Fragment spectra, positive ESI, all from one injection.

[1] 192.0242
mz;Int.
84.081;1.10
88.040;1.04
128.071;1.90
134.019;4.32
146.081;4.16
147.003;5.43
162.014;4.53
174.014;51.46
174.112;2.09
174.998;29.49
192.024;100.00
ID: Formula: undetermined. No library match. Eluted at 0.5 min.

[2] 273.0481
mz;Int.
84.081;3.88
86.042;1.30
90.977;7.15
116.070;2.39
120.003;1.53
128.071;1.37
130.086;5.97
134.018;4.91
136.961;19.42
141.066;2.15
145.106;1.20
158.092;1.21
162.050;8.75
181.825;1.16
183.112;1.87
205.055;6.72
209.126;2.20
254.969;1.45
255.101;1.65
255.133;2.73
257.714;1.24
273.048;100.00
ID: Small ions: 116.070 C5H10NO2+. Formula: undetermined. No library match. Eluted at 0.5 min.

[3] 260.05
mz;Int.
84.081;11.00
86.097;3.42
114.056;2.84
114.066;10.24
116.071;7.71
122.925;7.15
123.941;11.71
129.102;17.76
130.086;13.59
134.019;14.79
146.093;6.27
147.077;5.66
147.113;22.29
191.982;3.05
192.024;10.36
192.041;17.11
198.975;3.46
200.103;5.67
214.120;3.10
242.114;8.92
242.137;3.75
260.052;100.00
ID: Formula: undetermined. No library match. Eluted at 0.6 min.

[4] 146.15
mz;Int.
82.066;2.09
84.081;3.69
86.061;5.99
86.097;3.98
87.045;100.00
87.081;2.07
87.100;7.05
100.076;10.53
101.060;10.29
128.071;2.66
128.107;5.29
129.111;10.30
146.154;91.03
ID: Formula: undetermined. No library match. Eluted at 0.6 min.

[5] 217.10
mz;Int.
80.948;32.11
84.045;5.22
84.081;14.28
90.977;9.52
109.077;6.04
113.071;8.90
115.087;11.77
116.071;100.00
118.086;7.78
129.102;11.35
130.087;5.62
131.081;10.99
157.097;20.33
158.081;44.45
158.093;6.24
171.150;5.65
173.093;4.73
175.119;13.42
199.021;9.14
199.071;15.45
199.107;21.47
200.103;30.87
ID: Small ions: 157.097 C7H13N2O2+, 131.081 C5H11N2O2+, 130.087 C6H12NO2+, 129.102 C6H13N2O+, 118.086 C5H12NO2+, 116.071 C5H10NO2+, 115.087 C5H11N2O+, 113.071 C5H9N2O+, 109.077 C6H9N2+, 84.081 C5H10N+, 84.045 C4H6NO+. Formula: undetermined. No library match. Eluted at 0.6 min.

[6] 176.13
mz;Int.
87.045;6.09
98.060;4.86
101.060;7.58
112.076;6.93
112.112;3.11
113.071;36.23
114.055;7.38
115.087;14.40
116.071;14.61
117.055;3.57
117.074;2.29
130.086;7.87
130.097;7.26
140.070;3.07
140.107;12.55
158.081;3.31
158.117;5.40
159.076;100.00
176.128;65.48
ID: Small ions: 116.071 C5H10NO2+, 101.060 C5H9O2+, 87.045 C4H7O2+. Formula: undetermined. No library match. Eluted at 0.6 min.

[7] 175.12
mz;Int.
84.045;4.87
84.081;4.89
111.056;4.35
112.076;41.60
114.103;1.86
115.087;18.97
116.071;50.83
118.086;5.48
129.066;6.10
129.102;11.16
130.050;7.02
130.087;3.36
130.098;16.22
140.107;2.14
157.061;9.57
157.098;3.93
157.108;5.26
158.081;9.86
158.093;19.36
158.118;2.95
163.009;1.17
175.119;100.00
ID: Small ions: 158.118 C8H16NO2+, 157.108 C6H13N4O+, 130.098 C5H12N3O+, 130.087 C6H12NO2+, 129.066 C5H9N2O2+, 118.086 C5H12NO2+, 116.071 C5H10NO2+, 115.087 C5H11N2O+, 84.081 C5H10N+, 84.045 C4H6NO+. Formula: undetermined. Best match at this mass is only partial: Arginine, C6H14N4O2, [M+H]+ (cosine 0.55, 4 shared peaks). Eluted at 0.6 min.

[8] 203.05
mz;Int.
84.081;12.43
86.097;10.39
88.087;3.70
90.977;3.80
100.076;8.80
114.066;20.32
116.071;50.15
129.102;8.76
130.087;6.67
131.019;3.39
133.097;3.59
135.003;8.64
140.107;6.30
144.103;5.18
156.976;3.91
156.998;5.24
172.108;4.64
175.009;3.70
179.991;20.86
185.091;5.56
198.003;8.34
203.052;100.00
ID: Small ions: 116.071 C5H10NO2+, 100.076 C5H10NO+, 84.081 C5H10N+. Possible markers: 84.081 (lysine or pipecolate immonium). Formula: undetermined. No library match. Eluted at 0.6 min.

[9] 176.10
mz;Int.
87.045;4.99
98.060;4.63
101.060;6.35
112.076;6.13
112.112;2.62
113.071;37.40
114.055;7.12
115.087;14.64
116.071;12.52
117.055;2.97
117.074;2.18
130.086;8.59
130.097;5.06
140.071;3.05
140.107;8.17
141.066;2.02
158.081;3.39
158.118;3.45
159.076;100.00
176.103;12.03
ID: Formula: undetermined. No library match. Eluted at 0.6 min.

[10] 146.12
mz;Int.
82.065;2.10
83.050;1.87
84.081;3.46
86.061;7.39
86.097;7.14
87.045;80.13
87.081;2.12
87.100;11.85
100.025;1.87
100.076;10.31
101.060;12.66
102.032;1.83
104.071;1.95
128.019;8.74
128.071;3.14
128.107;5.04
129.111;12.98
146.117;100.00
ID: Small ions: 87.045 C4H7O2+, 86.097 C5H12N+, 86.061 C4H8NO+. Formula: undetermined. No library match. Eluted at 0.6 min.

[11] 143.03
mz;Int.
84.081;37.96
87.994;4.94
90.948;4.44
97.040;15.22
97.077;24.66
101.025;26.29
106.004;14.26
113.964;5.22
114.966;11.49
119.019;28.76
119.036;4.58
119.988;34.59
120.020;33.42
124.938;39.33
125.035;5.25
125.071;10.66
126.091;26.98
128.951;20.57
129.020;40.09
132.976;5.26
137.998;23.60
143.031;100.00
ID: Formula: undetermined. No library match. Eluted at 0.6 min.

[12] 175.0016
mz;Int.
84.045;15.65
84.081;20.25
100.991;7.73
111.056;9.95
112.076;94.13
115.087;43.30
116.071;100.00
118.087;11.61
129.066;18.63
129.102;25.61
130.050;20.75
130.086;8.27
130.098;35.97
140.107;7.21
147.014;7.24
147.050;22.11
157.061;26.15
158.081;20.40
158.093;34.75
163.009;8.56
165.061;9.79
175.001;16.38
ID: Formula: undetermined. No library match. Eluted at 0.6 min.

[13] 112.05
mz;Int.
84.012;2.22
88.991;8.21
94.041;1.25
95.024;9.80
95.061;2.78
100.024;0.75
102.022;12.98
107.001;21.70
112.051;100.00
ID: Small ions: 95.024 C4H3N2O+. Formula: undetermined. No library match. Eluted at 0.7 min.

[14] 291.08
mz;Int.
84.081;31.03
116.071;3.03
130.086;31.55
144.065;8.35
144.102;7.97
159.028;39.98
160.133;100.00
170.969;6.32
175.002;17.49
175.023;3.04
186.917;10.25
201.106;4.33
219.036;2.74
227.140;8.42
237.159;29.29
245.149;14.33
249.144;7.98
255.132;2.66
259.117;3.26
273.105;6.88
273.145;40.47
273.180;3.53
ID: Small ions: 84.081 C5H10N+. Possible markers: 84.081 (lysine or pipecolate immonium). Formula: undetermined. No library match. Eluted at 0.7 min.

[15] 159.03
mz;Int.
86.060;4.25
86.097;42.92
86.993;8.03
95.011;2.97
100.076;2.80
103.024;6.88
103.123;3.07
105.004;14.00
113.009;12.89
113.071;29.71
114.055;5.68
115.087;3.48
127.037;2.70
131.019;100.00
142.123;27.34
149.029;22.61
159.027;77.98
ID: Formula: undetermined. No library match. Eluted at 0.7 min.

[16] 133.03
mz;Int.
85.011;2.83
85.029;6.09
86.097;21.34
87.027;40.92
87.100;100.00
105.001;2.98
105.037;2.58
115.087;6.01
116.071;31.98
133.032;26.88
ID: Formula: undetermined. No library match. Eluted at 0.7 min.

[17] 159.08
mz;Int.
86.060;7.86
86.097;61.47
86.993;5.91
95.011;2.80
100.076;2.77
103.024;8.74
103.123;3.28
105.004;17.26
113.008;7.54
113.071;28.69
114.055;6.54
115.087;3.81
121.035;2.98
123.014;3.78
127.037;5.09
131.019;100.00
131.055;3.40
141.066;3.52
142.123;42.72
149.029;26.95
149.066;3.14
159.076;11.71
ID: Small ions: 86.097 C5H12N+. Possible markers: 86.097 (leucine or isoleucine immonium). Formula: undetermined. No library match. Eluted at 0.7 min.

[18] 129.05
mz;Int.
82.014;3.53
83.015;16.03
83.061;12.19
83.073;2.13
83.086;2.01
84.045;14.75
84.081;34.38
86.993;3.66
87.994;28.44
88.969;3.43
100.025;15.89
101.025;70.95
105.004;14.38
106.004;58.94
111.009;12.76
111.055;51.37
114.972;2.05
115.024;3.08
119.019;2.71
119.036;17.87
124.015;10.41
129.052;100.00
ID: Small ions: 83.061 C4H7N2+. Formula: undetermined. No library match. Eluted at 0.7 min.

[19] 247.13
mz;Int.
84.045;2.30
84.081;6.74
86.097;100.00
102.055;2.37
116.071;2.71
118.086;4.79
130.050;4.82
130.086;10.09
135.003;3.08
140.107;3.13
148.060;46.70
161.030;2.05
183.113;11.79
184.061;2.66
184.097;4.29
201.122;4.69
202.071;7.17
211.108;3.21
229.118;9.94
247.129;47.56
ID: Small ions: 86.097 C5H12N+, 84.081 C5H10N+. Possible markers: 86.097 (leucine or isoleucine immonium). Formula: undetermined. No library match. Eluted at 0.7 min.

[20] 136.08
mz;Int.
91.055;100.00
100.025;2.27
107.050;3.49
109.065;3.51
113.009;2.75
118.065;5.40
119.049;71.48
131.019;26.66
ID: Formula: undetermined. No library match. Eluted at 0.7 min.

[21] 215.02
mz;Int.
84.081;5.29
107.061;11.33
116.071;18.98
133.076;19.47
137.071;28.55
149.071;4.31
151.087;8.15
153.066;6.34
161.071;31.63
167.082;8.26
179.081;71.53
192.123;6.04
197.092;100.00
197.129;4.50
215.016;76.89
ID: Small ions: 107.061 C6H7N2+. Formula: undetermined. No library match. Eluted at 0.7 min.

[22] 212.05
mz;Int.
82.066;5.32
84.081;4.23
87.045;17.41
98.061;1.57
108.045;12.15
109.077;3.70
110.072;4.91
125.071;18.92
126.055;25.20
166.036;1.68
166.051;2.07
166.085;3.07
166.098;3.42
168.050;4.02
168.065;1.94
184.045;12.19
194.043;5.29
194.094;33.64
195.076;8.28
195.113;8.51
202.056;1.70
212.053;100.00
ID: Small ions: 126.055 C6H8NO2+, 125.071 C6H9N2O+, 109.077 C6H9N2+, 108.045 C6H6NO+, 82.066 C5H8N+. Formula: undetermined. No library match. Eluted at 0.7 min.

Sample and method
Sample origin: Homo sapiens
MS platform: Q Exactive
Study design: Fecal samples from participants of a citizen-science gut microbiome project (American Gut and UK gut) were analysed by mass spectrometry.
Method: Q Exactive
Material: feces
Title: AMG SeedGrant
Keywords: fecal, American gut, uk gut
Accession: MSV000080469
